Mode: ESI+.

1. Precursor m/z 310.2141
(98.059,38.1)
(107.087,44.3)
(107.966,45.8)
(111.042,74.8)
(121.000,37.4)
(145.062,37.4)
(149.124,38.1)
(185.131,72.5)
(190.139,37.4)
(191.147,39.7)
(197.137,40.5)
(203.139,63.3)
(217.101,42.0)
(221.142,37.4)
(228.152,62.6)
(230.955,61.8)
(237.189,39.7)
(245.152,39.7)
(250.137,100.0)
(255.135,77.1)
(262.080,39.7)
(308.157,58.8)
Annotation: Best ion formula, uncertain: C19H29NNaO+. This ion alone may not settle the call. Retention 3.0 min.

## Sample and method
Organism or sample type: Cyanobacteria
Instrument: maXis
Preparation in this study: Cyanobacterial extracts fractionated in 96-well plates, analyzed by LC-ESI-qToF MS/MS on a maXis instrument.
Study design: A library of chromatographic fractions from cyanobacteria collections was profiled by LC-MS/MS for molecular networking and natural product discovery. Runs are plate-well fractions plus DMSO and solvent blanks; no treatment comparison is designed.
Method: LC-ESI-qToF MS/MS, maXis
Dataset: Cyanobacteria
Accession: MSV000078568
